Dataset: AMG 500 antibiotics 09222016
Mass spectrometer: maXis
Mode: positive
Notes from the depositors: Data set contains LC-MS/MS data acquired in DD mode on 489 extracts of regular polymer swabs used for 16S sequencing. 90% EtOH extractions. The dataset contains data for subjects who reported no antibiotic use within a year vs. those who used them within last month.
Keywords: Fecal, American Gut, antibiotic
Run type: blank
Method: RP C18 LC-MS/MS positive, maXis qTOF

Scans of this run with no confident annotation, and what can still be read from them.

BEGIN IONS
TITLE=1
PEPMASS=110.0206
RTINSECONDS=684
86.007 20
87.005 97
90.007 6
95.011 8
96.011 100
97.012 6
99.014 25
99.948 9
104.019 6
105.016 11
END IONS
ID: Likely magnesium adduct ion: MgC2H4N3O+. A better scan would help confirm this. Estimated probability 0.90.

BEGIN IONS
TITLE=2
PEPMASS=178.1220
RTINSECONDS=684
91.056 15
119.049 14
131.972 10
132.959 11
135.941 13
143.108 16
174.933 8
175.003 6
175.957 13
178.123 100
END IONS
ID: Ion formula probably C11H16NO+. A better scan would help confirm this.

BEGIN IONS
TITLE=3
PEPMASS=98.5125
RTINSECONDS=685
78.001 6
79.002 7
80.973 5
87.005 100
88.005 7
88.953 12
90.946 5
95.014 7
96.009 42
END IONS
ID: No annotation.

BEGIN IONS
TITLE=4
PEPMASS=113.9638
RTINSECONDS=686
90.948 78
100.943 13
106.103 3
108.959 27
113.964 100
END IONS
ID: Likely iron adduct ion: FeC2H4NO+. Estimated probability 0.96.

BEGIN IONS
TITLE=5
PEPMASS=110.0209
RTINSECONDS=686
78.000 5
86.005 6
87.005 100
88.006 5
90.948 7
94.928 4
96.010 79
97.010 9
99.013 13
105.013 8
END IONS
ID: Likely magnesium adduct ion: MgC2H4N3O+. A better scan would help confirm this. Estimated probability 0.90.

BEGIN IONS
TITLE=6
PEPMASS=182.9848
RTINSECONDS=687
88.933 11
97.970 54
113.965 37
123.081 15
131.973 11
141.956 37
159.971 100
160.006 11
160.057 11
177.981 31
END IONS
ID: Likely inorganic or metal-containing ion. Estimated probability 0.80.

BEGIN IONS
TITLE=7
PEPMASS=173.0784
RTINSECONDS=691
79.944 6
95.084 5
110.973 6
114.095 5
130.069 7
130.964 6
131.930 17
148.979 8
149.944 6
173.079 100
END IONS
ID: Likely inorganic or metal-containing ion. A better scan would help confirm this. Estimated probability 0.78.

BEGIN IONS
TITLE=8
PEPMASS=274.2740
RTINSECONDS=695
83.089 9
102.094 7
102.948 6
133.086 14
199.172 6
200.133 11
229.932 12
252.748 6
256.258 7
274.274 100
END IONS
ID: Ion formula probably C16H36NO2+.

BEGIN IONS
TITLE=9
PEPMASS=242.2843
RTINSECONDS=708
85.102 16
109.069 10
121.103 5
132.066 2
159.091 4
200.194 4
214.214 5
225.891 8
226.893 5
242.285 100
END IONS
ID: Ion formula C16H36N+; adduct and structure open.

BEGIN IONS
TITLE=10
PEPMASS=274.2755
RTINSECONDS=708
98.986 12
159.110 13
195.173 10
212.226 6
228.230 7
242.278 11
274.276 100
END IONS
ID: Ion formula probably C16H36NO2+. A better scan would help confirm this.

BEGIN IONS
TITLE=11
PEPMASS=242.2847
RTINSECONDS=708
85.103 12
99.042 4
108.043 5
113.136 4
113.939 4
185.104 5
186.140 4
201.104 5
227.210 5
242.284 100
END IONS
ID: Ion formula probably C16H36N+.

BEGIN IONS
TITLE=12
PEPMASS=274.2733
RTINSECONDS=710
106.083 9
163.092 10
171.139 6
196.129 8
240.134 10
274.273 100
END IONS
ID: Ion formula probably C16H36NO2+.

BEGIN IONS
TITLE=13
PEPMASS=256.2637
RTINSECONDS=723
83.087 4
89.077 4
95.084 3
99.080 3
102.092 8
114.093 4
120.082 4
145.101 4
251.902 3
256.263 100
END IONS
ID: C16H34NO+; most likely C16H33NO as [M+H]+. No structure assigned.

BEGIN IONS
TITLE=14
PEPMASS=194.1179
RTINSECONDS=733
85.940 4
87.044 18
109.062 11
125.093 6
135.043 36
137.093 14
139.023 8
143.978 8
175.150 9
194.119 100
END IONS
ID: Ion formula probably C11H16NO2+.

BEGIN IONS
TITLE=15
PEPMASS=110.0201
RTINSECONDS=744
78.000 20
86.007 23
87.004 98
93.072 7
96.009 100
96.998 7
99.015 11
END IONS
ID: Likely magnesium adduct ion: MgC2H4N3O+. A better scan would help confirm this. Estimated probability 0.90.

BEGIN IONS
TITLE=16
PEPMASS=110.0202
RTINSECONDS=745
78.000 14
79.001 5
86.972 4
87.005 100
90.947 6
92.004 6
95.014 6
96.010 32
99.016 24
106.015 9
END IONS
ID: Likely magnesium adduct ion: MgC2H4N3O+. A better scan would help confirm this. Estimated probability 0.90.

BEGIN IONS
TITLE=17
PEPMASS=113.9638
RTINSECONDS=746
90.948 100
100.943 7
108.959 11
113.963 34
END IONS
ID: Likely iron adduct ion: FeC2H4NO+. Estimated probability 0.96.

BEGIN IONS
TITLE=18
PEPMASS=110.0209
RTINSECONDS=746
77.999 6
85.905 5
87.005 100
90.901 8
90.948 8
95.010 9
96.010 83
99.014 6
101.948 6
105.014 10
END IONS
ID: Likely magnesium adduct ion: MgC2H4N3O+. Estimated probability 0.92.

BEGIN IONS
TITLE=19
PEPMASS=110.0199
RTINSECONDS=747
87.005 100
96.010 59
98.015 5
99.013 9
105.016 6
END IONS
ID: Likely magnesium adduct ion: MgC2H4N3O+. A better scan would help confirm this. Estimated probability 0.90.

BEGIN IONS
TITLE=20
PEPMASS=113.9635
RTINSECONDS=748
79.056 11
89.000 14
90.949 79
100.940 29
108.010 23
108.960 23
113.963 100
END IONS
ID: Likely inorganic or metal-containing ion. Estimated probability 0.80.

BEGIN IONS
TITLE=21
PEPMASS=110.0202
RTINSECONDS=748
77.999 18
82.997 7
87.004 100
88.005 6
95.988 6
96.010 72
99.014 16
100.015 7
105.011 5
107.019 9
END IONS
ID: Likely magnesium adduct ion: MgC2H4N3O+. A better scan would help confirm this. Estimated probability 0.90.

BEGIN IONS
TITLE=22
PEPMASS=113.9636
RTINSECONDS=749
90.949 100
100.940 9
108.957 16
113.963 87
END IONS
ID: Likely iron adduct ion: FeC2H4NO+. A better scan would help confirm this. Estimated probability 0.94.

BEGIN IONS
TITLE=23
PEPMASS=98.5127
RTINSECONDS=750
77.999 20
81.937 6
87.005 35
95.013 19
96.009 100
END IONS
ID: Unknown.

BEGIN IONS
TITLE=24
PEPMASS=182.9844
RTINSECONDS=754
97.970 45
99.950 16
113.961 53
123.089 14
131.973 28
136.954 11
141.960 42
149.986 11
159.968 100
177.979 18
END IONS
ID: Likely inorganic or metal-containing ion. Estimated probability 0.80.

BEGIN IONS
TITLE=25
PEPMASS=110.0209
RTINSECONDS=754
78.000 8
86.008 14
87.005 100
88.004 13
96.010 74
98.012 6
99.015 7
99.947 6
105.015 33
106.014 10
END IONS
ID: Likely magnesium adduct ion: MgC2H4N3O+. A better scan would help confirm this. Estimated probability 0.90.

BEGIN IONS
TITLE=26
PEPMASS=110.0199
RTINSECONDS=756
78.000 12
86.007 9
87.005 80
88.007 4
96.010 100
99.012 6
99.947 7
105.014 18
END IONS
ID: Likely magnesium adduct ion: MgC2H4N3O+. A better scan would help confirm this. Estimated probability 0.90.

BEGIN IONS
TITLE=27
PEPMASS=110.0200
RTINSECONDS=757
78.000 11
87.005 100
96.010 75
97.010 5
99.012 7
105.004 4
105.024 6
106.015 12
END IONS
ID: Likely magnesium adduct ion: MgC2H4N3O+. Estimated probability 0.92.

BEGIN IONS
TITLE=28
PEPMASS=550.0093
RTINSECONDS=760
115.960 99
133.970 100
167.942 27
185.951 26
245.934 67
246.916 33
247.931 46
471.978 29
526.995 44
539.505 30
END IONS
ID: Likely inorganic or metal-containing ion. A better scan would help confirm this. Estimated probability 0.64.

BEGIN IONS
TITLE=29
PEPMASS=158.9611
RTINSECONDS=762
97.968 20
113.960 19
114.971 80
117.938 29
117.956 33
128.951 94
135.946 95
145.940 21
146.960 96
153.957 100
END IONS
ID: Likely inorganic or metal-containing ion. Estimated probability 0.80.

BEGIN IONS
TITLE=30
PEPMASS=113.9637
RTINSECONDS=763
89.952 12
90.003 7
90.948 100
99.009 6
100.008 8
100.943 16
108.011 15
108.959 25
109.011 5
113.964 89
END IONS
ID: Likely inorganic or metal-containing ion. Estimated probability 0.80.

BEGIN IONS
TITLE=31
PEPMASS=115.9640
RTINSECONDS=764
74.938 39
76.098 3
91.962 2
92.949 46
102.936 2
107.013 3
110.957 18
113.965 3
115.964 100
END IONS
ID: Likely inorganic or metal-containing ion. Estimated probability 0.80.

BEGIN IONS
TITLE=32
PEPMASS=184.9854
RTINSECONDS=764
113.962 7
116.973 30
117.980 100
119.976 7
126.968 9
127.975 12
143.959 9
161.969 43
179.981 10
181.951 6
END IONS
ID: Likely inorganic or metal-containing ion. Estimated probability 0.80.

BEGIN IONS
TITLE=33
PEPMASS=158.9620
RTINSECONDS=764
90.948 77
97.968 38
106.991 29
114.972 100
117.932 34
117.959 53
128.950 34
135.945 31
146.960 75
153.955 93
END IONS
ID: Likely inorganic or metal-containing ion. Estimated probability 0.80.

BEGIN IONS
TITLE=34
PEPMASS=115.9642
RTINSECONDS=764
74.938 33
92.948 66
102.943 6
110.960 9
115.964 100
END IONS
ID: Likely inorganic or metal-containing ion. Estimated probability 0.80.
